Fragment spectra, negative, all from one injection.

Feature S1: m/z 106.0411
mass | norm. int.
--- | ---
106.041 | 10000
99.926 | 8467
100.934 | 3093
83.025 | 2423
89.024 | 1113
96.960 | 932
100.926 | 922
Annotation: Composition C5H4N3-; not identified further. This scan alone may not settle the call. Much of the strong signal is not assigned to this ion.

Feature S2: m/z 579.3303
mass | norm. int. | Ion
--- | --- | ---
579.331 | 10000 | precursor
255.233 | 3284 | C16H31O2-
152.996 | 2141 | C3H6O5P-
561.320 | 985 | C28H50O9P-
Annotation: A weak lead: PA 25:1;O2, C28H53O10P, [M-H]-. Confidence 0.60.

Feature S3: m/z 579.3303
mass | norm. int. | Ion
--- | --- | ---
579.331 | 10000 | precursor
78.959 | 6392 | O3P-
255.233 | 4668 | C16H31O2-
152.996 | 3262 | C3H6O5P-
561.319 | 1191 | C28H50O9P-
Annotation: Probably PA 25:1;O2, C28H53O10P, as [M-H]-. Confidence 0.85.

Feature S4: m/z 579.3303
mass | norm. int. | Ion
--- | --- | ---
579.331 | 10000 | precursor
78.959 | 5903 | O3P-
255.233 | 4399 | C16H31O2-
152.996 | 2837 | C3H6O5P-
Annotation: Probably PA 25:1;O2, C28H53O10P, as [M-H]-. Confidence 0.86.

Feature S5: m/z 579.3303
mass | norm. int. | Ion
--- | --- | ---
579.331 | 10000 | precursor
78.959 | 6104 | O3P-
255.233 | 4382 | C16H31O2-
152.996 | 2886 | C3H6O5P-
Annotation: Probably PA 25:1;O2, C28H53O10P, as [M-H]-. Confidence 0.86.

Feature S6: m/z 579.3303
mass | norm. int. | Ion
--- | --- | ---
579.331 | 10000 | precursor
78.959 | 6162 | O3P-
255.233 | 4438 | C16H31O2-
152.996 | 3030 | C3H6O5P-
Annotation: Probably PA 25:1;O2, C28H53O10P, as [M-H]-. Confidence 0.86.

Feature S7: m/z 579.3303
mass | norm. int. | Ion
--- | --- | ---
579.330 | 10000 | precursor
78.959 | 6826 | O3P-
255.233 | 5039 | C16H31O2-
152.996 | 3413 | C3H6O5P-
Annotation: Probably PA 25:1;O2, C28H53O10P, as [M-H]-. Confidence 0.86.

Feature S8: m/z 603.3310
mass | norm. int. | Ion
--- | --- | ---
245.191 | 10000 | C17H25O-
227.181 | 4250 | C17H23-
152.996 | 3418 | C3H6O5P-
243.176 | 2903 | C17H23O-
255.233 | 2402 | C16H31O2-
279.233 | 1472 | C18H31O2-
Annotation: Tentative composition C30H52O10P-.

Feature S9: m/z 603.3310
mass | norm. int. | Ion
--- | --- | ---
78.959 | 10000 | O3P-
152.996 | 3494 | C3H6O5P-
279.233 | 1718 | C18H31O2-
255.233 | 1543 | C16H31O2-
Annotation: Tentative composition C30H52O10P-.

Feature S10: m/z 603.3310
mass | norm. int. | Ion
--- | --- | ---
78.959 | 10000 | O3P-
152.996 | 3591 | C3H6O5P-
279.233 | 2091 | C18H31O2-
255.233 | 1707 | C16H31O2-
Annotation: Tentative composition C30H52O10P-.

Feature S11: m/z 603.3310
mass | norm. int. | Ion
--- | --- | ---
78.959 | 10000 | O3P-
152.996 | 3525 | C3H6O5P-
255.233 | 1951 | C16H31O2-
279.233 | 1721 | C18H31O2-
Annotation: Tentative composition C30H52O10P-.

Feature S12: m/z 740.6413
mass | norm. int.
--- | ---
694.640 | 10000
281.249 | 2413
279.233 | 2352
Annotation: Composition C44H86NO7-; not identified further. This scan alone may not settle the call.

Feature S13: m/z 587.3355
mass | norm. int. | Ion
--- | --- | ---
587.336 | 10000 | precursor
279.233 | 5083 | C18H31O2-
171.103 | 4873 | C9H15O3-
152.996 | 3945 | C3H6O5P-
Annotation: A weak lead: PA 27:3;O, C30H53O9P, [M-H]-. Confidence 0.61.

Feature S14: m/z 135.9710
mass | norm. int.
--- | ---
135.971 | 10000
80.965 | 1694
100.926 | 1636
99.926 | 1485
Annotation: Likely inorganic or metal-containing ion. This scan alone may not settle the call. Confidence 0.78.

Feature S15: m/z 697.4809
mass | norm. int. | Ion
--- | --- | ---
671.466 | 10000 | C37H68O8P-
672.469 | 4202 | 
673.480 | 3079 | 
697.481 | 1617 | precursor
695.466 | 1256 | 
674.484 | 1082 | 
675.488 | 261 | 
563.335 | 224 | 
Annotation: C39H70O8P-; most likely C39H71O8P as [M-H]-. No structure assigned. Likely class: Glycerophospholipids. This scan alone may not settle the call. Confidence 0.93.

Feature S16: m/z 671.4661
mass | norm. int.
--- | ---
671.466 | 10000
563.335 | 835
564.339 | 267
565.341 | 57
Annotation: Composition C37H68O8P-; not identified further. This scan alone may not settle the call.
